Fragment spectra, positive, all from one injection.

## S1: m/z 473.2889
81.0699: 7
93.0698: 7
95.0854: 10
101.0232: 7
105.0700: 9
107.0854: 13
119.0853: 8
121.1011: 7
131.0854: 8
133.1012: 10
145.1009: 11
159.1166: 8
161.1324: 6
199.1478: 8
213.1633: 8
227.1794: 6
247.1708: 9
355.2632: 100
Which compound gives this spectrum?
Best ion formula, uncertain: C28H41O6+. Estimated probability 0.53. RT 5.3 min.
Ranked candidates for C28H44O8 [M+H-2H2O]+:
CA Succinoyl AP1 5, CC(CCC(=O)O)C1CCC2C3C(O)CC4CC(OC(=O)CCC(=O)O)CCC4(C)C3CC(O)C12C, p=0.23
not listed, p=0.77
Annotated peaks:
m/z 355.2632 C24H35O2+ (C4H6O4 lost)
m/z 227.1794 C17H23+
m/z 213.1633 C16H21+
m/z 199.1478 C15H19+
m/z 161.1324 C12H17+
m/z 159.1166 C12H15+
m/z 145.1009 C11H13+
m/z 133.1012 C10H13+
m/z 131.0854 C10H11+
m/z 121.1011 C9H13+
m/z 119.0853 C9H11+
m/z 107.0854 C8H11+
m/z 105.0700 C8H9+
m/z 101.0232 C4H5O3+
m/z 95.0854 C7H11+
m/z 93.0698 C7H9+
m/z 81.0699 C6H9+

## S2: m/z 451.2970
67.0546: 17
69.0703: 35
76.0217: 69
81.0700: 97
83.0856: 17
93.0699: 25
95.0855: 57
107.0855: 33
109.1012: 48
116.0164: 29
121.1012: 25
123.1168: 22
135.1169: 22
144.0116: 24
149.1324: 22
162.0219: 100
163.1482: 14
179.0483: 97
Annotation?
Likely formula C25H42N2O3S ([M+H]+, ion C25H43N2O3S+). Likely class: Carboxylic acids and derivatives. Estimated probability 0.78. RT 6.4 min.
Ranked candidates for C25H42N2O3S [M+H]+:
S-[(2E,6E,10E)-geranylgeranyl]-cysteinylglycine, CC(C)=CCCC(C)=CCCC(C)=CCCC(C)=CCSCC(N)C(=O)NCC(=O)O, p=0.47
not listed, p=0.53
Annotated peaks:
m/z 163.1482 C12H19+
m/z 162.0219 C5H8NO3S+
m/z 149.1324 C11H17+
m/z 144.0116 C5H6NO2S+
m/z 135.1169 C10H15+
m/z 123.1168 C9H15+
m/z 121.1012 C9H13+
m/z 116.0164 C4H6NOS+
m/z 109.1012 C8H13+
m/z 107.0855 C8H11+
m/z 95.0855 C7H11+
m/z 93.0699 C7H9+
m/z 83.0856 C6H11+
m/z 81.0700 C6H9+
m/z 76.0217 C2H6NS+
m/z 69.0703 C5H9+
m/z 67.0546 C5H7+

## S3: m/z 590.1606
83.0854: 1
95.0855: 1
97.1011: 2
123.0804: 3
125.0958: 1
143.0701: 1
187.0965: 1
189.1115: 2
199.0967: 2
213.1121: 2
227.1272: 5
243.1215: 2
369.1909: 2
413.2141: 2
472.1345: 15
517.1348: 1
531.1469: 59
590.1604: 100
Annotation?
Fragments with one fitting formula: 123.0804 C8H11O+. Tentative formulas, best first: C22H34NNaO14P+ 0.17. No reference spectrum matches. RT 5.1 min.

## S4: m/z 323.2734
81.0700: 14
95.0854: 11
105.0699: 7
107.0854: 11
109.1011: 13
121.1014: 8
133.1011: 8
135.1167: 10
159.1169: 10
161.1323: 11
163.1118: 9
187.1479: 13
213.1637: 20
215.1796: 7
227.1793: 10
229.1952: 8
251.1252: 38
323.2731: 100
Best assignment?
Ion formula C24H35+; adduct and structure open. Estimated probability 0.94. RT 5.3 min.
Annotated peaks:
m/z 323.2731 C24H35+ precursor
m/z 229.1952 C17H25+ (C7H10 lost)
m/z 227.1793 C17H23+ (C7H12 lost)
m/z 215.1796 C16H23+ (C8H12 lost)
m/z 213.1637 C16H21+ (C8H14 lost)
m/z 187.1479 C14H19+ (C10H16 lost)
m/z 161.1323 C12H17+ (C12H18 lost)
m/z 159.1169 C12H15+ (C12H20 lost)
m/z 135.1167 C10H15+ (C14H20 lost)
m/z 133.1011 C10H13+ (C14H22 lost)
m/z 121.1014 C9H13+
m/z 109.1011 C8H13+
m/z 107.0854 C8H11+
m/z 105.0699 C8H9+
m/z 95.0854 C7H11+
m/z 81.0700 C6H9+

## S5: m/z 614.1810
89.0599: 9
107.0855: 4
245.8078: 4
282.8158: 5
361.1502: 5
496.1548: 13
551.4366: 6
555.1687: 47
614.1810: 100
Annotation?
Fragments with one fitting formula: 107.0855 C8H11+, 89.0599 C4H9O2+. Possible markers: 89.0599 (polyethylene glycol unit). No confident formula. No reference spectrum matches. RT 5.5 min.

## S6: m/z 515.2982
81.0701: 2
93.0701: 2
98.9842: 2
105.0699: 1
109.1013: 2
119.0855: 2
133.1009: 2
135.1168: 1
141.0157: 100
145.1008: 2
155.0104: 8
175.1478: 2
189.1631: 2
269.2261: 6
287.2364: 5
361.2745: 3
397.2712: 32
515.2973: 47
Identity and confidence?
Likely formula C28H44O7 ([M+Na]+, ion C28H44NaO7+). Estimated probability 0.76. RT 6.1 min.
Ranked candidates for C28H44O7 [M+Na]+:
CC(CCC(=O)O)C1CCC2C3CCC4CC(OC(=O)CCC(=O)O)CCC4(C)C3CC(O)C12C, p=0.14
not listed, p=0.86
Annotated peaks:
m/z 515.2973 C28H44NaO7+ precursor
m/z 397.2712 C24H38NaO3+ (C4H6O4 lost)
m/z 287.2364 C20H31O+
m/z 269.2261 C20H29+
m/z 141.0157 C4H6NaO4+

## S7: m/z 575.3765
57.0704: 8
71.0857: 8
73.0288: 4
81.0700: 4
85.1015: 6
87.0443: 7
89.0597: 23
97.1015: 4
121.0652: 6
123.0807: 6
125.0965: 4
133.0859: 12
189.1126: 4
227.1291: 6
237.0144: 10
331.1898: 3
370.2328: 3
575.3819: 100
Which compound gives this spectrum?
Fragments with one fitting formula: 133.0859 C6H13O3+, 125.0965 C8H13O+, 123.0807 C8H11O+, 121.0652 C8H9O+, 97.1015 C7H13+, 89.0597 C4H9O2+, 87.0443 C4H7O2+, 85.1015 C6H13+, 81.0700 C6H9+, 73.0288 C3H5O2+, 71.0857 C5H11+, 57.0704 C4H9+. Possible markers: 133.0859 (polyethylene glycol unit), 89.0597 (polyethylene glycol unit). No confident formula. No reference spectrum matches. RT 6.8 min.

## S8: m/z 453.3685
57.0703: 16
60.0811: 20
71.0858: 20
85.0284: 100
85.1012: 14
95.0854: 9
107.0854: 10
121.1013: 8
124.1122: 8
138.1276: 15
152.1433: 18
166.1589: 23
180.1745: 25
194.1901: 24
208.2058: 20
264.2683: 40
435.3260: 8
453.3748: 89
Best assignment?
Tentative formulas, best first: C26H49N2O4+ 0.82. Assuming C26H49N2O4+: main product ions: 264.2683 C18H34N+, 208.2058 C14H26N+, 194.1901 C13H24N+, 180.1745 C12H22N+, 166.1589 C11H20N+, 152.1433 C10H18N+, 138.1276 C9H16N+, 124.1122 C8H14N+, 121.1013 C9H13+, 107.0854 C8H11+, 95.0854 C7H11+, 85.1012 C6H13+, 85.0284 C4H5O2+, 71.0858 C5H11+, 60.0811 C3H10N+, 57.0703 C4H9+. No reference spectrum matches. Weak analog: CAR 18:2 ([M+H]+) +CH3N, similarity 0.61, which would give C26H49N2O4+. RT 6.0 min.

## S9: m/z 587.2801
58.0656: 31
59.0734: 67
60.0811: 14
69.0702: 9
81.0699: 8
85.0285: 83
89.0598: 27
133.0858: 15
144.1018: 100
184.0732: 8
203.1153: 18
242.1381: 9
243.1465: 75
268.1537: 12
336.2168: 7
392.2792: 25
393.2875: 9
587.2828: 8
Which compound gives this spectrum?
Fragments with one fitting formula: 144.1018 C7H14NO2+, 133.0858 C6H13O3+, 89.0598 C4H9O2+, 85.0285 C4H5O2+, 81.0699 C6H9+, 69.0702 C5H9+, 60.0811 C3H10N+, 58.0656 C3H8N+. Possible markers: 89.0598 (polyethylene glycol unit), 85.0285 (the acylcarnitine marker). Tentative formulas, best first: C27H43N2O12+ 0.09. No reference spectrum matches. RT 5.3 min.

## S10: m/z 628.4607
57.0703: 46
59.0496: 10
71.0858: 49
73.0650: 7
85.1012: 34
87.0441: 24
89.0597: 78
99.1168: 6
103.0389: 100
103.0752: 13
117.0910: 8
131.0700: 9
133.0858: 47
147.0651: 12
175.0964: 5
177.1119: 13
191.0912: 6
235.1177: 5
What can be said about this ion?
Tentatively CCCCCCCCCCCCCOCCOCCOCCOCCOCCOCCOCCOCCOCC(=O)O or a related isomer (C31H62O11, [M+NH4]+). Likely class: Carboxylic acids and derivatives. Estimated probability 0.58. RT 7.2 min.
Ranked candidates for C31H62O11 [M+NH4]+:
CCCCCCCCCCCCCOCCOCCOCCOCCOCCOCCOCCOCCOCC(=O)O, p=0.58
not listed, p=0.42
Annotated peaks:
m/z 235.1177 C10H19O6+
m/z 191.0912 C8H15O5+
m/z 177.1119 C8H17O4+
m/z 175.0964 C8H15O4+
m/z 147.0651 C6H11O4+
m/z 133.0858 C6H13O3+
m/z 131.0700 C6H11O3+
m/z 117.0910 C6H13O2+
m/z 103.0752 C5H11O2+
m/z 103.0389 C4H7O3+
m/z 99.1168 C7H15+
m/z 89.0597 C4H9O2+
m/z 87.0441 C4H7O2+
m/z 85.1012 C6H13+
m/z 73.0650 C4H9O+
m/z 71.0858 C5H11+
m/z 59.0496 C3H7O+
m/z 57.0703 C4H9+

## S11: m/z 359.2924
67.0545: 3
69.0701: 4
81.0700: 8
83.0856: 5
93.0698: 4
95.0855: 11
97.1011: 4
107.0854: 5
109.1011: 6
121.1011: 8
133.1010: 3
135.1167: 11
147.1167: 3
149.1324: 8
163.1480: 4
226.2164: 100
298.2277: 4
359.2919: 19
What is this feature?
Fragments with one fitting formula: 149.1324 C11H17+, 135.1167 C10H15+, 121.1011 C9H13+, 109.1011 C8H13+, 107.0854 C8H11+, 95.0855 C7H11+, 81.0700 C6H9+. No confident formula. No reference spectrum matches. RT 5.3 min.

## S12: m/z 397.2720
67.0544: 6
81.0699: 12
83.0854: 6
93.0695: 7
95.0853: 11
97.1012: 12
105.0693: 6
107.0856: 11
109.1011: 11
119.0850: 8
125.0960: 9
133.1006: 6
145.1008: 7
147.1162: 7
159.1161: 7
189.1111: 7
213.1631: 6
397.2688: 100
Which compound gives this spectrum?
Best ion formula, uncertain: C24H38NaO3+. This ion alone may not settle the call. Estimated probability 0.87. RT 5.4 min.
Annotated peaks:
m/z 397.2688 C24H38NaO3+ precursor
m/z 213.1631 C16H21+ (C8H17NaO3 lost)
m/z 159.1161 C12H15+
m/z 147.1162 C11H15+
m/z 145.1008 C11H13+
m/z 133.1006 C10H13+
m/z 125.0960 C8H13O+
m/z 119.0850 C9H11+
m/z 109.1011 C8H13+
m/z 107.0856 C8H11+
m/z 105.0693 C8H9+
m/z 97.1012 C7H13+
m/z 95.0853 C7H11+
m/z 93.0695 C7H9+
m/z 83.0854 C6H11+
m/z 81.0699 C6H9+
m/z 67.0544 C5H7+

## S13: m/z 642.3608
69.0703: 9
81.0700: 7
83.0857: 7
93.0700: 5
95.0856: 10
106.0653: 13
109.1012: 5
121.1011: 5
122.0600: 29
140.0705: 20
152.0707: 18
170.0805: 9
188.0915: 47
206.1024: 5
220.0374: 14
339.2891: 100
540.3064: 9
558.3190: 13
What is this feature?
Fragments with one fitting formula: 152.0707 C8H10NO2+, 140.0705 C7H10NO2+, 122.0600 C7H8NO+, 109.1012 C8H13+, 106.0653 C7H8N+, 95.0856 C7H11+, 83.0857 C6H11+, 81.0700 C6H9+, 69.0703 C5H9+. Tentative formulas, best first: C29H57NO12P+ 0.43; C34H53NNaO9+ 0.10. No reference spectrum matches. RT 6.2 min.

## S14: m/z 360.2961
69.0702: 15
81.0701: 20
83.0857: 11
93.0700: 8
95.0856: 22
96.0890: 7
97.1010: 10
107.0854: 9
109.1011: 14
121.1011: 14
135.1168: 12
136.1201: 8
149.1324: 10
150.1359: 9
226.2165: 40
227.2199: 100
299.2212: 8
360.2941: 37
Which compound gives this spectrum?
Fragments with one fitting formula: 149.1324 C11H17+, 135.1168 C10H15+, 121.1011 C9H13+, 109.1011 C8H13+, 107.0854 C8H11+, 97.1010 C7H13+, 95.0856 C7H11+, 93.0700 C7H9+, 83.0857 C6H11+, 81.0701 C6H9+, 69.0702 C5H9+. No confident formula. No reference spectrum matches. RT 5.3 min.

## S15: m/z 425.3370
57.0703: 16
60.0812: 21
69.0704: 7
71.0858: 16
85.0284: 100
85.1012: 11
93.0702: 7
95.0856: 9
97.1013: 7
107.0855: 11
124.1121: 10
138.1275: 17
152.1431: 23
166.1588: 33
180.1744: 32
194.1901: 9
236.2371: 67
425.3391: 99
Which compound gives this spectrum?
Best ion formula, uncertain: C24H45N2O4+. Estimated probability 0.57. RT 5.4 min.
Annotated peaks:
m/z 425.3391 C24H45N2O4+ precursor
m/z 236.2371 C16H30N+ (C8H15NO4 lost)
m/z 194.1901 C13H24N+
m/z 180.1744 C12H22N+
m/z 166.1588 C11H20N+
m/z 152.1431 C10H18N+
m/z 138.1275 C9H16N+
m/z 124.1121 C8H14N+
m/z 107.0855 C8H11+
m/z 97.1013 C7H13+
m/z 95.0856 C7H11+
m/z 93.0702 C7H9+
m/z 85.1012 C6H13+
m/z 85.0284 C4H5O2+
m/z 71.0858 C5H11+
m/z 69.0704 C5H9+
m/z 60.0812 C3H10N+
m/z 57.0703 C4H9+

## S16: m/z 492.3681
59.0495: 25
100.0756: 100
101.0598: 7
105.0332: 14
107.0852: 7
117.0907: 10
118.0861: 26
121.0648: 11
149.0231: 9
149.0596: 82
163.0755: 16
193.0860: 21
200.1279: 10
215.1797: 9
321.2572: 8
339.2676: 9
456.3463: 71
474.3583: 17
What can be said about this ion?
Likely Val-DCA, CC(C)C(NC(=O)CCC(C)C1CCC2C3CCC4CC(O)CCC4(C)C3CC(O)C12C)C(=O)O or a close isomer (C29H49NO5, [M+H]+). Likely class: Steroids and steroid derivatives. Estimated probability 0.73. RT 5.4 min.
Ranked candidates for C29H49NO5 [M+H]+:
Val-DCA, CC(C)C(NC(=O)CCC(C)C1CCC2C3CCC4CC(O)CCC4(C)C3CC(O)C12C)C(=O)O, p=0.14
CC(C)C(NC(=O)CCC(C)C1CCC2C3C(O)CC4CCCCC4(C)C3CC(O)C12C)C(=O)O (in silico), p=0.05
CC(CCC(=O)NCCCCC(=O)O)C1CCC2C3CCC4CC(O)CCC4(C)C3CC(O)C12C (in silico), p=0.03
not listed, p=0.78
Annotated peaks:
m/z 474.3583 C29H48NO4+ (H2O lost)
m/z 456.3463 C29H46NO3+ (2 H2O lost)
m/z 215.1797 C16H23+
m/z 200.1279 C10H18NO3+
m/z 193.0860 C11H13O3+
m/z 163.0755 C10H11O2+
m/z 149.0596 C9H9O2+
m/z 149.0231 C8H5O3+
m/z 121.0648 C8H9O+
m/z 118.0861 C5H12NO2+
m/z 117.0907 C6H13O2+
m/z 107.0852 C8H11+
m/z 105.0332 C7H5O+
m/z 101.0598 C5H9O2+
m/z 100.0756 C5H10NO+
m/z 59.0495 C3H7O+

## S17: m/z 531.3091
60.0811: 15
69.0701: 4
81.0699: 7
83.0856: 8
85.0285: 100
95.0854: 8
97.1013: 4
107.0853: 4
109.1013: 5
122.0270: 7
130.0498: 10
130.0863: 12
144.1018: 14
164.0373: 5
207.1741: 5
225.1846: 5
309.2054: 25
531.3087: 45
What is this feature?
Tentative formulas, best first: C26H47N2O7S+ 0.59. Assuming C26H47N2O7S+: fragment formulas: 309.2054 C18H29O4+, 225.1846 C14H25O2+, 207.1741 C14H23O+, 164.0373 C5H10NO3S+, 144.1018 C7H14NO2+, 130.0863 C6H12NO2+, 130.0498 C5H8NO3+, 122.0270 C3H8NO2S+, 109.1013 C8H13+, 107.0853 C8H11+, 97.1013 C7H13+, 95.0854 C7H11+, 85.0285 C4H5O2+, 83.0856 C6H11+, 81.0699 C6H9+, 69.0701 C5H9+, 60.0811 C3H10N+. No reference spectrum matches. RT 5.1 min.

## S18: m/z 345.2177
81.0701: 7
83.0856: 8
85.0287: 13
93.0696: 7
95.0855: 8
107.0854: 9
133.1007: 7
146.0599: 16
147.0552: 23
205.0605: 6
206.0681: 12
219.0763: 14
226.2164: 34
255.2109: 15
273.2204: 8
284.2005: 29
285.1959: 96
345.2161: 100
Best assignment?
Likely formula C20H28N2O3 ([M+H]+, ion C20H29N2O3+). This scan alone may not settle the call. Estimated probability 0.80. RT 5.1 min.
Annotated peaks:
m/z 345.2161 C20H29N2O3+ precursor
m/z 285.1959 C18H25N2O+ (C2H4O2 lost)
m/z 284.2005 C19H26NO+ (CH3NO2 lost)
m/z 273.2204 C19H29O+ (CN2O2 lost)
m/z 255.2109 C19H27+ (CH2N2O3 lost)
m/z 219.0763 C11H11N2O3+ (C9H18 lost)
m/z 206.0681 C10H10N2O3+•
m/z 205.0605 C10H9N2O3+ (C10H20 lost)
m/z 147.0552 C8H7N2O+ (C12H22O2 lost)
m/z 146.0599 C9H8NO+ (C11H21NO2 lost)
m/z 133.1007 C10H13+
m/z 107.0854 C8H11+
m/z 95.0855 C7H11+
m/z 93.0696 C7H9+
m/z 85.0287 C4H5O2+
m/z 83.0856 C6H11+
m/z 81.0701 C6H9+

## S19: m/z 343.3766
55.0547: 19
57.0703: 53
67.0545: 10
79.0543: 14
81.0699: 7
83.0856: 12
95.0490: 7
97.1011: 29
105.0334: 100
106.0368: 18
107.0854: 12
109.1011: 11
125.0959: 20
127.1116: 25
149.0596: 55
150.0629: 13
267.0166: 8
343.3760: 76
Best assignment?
Fragments with one fitting formula: 127.1116 C8H15O+, 125.0959 C8H13O+, 109.1011 C8H13+, 107.0854 C8H11+, 97.1011 C7H13+, 95.0490 C6H7O+, 83.0856 C6H11+, 81.0699 C6H9+, 79.0543 C6H7+, 67.0545 C5H7+, 57.0703 C4H9+, 55.0547 C4H7+. No confident formula. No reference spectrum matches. RT 5.8 min.

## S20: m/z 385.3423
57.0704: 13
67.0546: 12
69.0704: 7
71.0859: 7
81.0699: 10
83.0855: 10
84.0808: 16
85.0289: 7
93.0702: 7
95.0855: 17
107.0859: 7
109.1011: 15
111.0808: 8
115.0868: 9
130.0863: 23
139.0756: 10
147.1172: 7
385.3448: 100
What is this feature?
Tentative formulas, best first: C22H45N2O3+ 0.67. If right, neutral C22H44N2O3, [M+H]+. Assuming C22H45N2O3+: peaks explained: 147.1172 C11H15+, 139.0756 C8H11O2+, 130.0863 C6H12NO2+, 115.0868 C5H11N2O+, 111.0808 C7H11O+, 109.1011 C8H13+, 107.0859 C8H11+, 95.0855 C7H11+, 93.0702 C7H9+, 85.0289 C4H5O2+, 84.0808 C5H10N+, 83.0855 C6H11+, 81.0699 C6H9+, 71.0859 C5H11+, 69.0704 C5H9+, 67.0546 C5H7+, 57.0704 C4H9+. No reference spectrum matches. RT 5.3 min.

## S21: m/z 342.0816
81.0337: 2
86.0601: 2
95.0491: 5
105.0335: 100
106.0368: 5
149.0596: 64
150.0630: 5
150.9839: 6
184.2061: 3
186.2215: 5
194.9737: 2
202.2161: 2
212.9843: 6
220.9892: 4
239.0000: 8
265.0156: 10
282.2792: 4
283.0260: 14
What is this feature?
Tentative formulas, best first: C14H16NO9+ 0.65. Assuming C14H16NO9+: peaks explained: 149.0596 C9H9O2+, 105.0335 C7H5O+, 95.0491 C6H7O+. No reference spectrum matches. RT 5.8 min.

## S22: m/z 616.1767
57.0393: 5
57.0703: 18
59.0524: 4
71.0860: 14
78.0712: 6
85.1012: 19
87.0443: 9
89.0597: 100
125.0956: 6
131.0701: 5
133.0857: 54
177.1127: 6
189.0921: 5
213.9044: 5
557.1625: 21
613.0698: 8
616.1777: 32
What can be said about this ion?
Fragments with one fitting formula: 133.0857 C6H13O3+, 131.0701 C6H11O3+, 125.0956 C8H13O+, 89.0597 C4H9O2+, 87.0443 C4H7O2+, 85.1012 C6H13+, 71.0860 C5H11+, 57.0703 C4H9+. Possible markers: 133.0857 (polyethylene glycol unit), 89.0597 (polyethylene glycol unit). No confident formula. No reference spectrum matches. RT 6.2 min.

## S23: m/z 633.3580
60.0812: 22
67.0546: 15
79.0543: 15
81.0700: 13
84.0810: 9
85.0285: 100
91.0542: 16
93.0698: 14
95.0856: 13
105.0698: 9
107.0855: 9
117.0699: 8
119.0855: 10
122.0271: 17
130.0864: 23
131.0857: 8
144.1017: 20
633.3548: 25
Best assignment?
Fragments with one fitting formula: 144.1017 C7H14NO2+, 131.0857 C10H11+, 130.0864 C6H12NO2+, 119.0855 C9H11+, 117.0699 C9H9+, 107.0855 C8H11+, 105.0698 C8H9+, 95.0856 C7H11+, 93.0698 C7H9+, 91.0542 C7H7+, 85.0285 C4H5O2+, 84.0810 C5H10N+, 81.0700 C6H9+, 79.0543 C6H7+, 67.0546 C5H7+, 60.0812 C3H10N+. Possible markers: 91.0542 (benzyl or tropylium), 85.0285 (the acylcarnitine marker). No confident formula. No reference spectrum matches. RT 5.7 min.

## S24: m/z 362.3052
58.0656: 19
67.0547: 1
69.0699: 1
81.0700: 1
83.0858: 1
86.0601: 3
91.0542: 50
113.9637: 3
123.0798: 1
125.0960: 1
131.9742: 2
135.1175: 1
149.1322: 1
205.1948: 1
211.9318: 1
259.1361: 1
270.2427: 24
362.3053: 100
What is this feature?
Likely C[N+](C)(CCCCCCCCCCCCCC(=O)O)Cc1ccccc1 or a close isomer (C23H40NO2, [M]+). Likely class: Benzene and substituted derivatives. Estimated probability 0.76. RT 5.6 min.
Ranked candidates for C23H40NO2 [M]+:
C[N+](C)(CCCCCCCCCCCCCC(=O)O)Cc1ccccc1, p=0.76
not listed, p=0.24
Annotated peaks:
m/z 362.3053 C23H40NO2+ precursor
m/z 270.2427 C16H32NO2+ (C7H8 lost)
m/z 91.0542 C7H7+
m/z 86.0601 C4H8NO+
m/z 58.0656 C3H8N+

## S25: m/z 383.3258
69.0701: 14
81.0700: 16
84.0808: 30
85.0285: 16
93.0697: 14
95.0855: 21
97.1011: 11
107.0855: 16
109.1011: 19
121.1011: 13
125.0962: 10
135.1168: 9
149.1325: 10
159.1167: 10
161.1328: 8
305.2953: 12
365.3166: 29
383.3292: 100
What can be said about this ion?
Tentative formulas, best first: C22H43N2O3+ 0.88. If right, neutral C22H42N2O3, [M+H]+. Assuming C22H43N2O3+: fragments: 365.3166 C22H41N2O2+, 305.2953 C20H37N2+, 161.1328 C12H17+, 159.1167 C12H15+, 149.1325 C11H17+, 135.1168 C10H15+, 125.0962 C8H13O+, 121.1011 C9H13+, 109.1011 C8H13+, 107.0855 C8H11+, 97.1011 C7H13+, 95.0855 C7H11+, 93.0697 C7H9+, 85.0285 C4H5O2+, 84.0808 C5H10N+, 81.0700 C6H9+, 69.0701 C5H9+. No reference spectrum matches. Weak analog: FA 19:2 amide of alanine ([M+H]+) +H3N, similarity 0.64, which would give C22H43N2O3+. RT 5.9 min.

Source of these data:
Source given for the study: environmental samples
Acquired on: Q Exactive
This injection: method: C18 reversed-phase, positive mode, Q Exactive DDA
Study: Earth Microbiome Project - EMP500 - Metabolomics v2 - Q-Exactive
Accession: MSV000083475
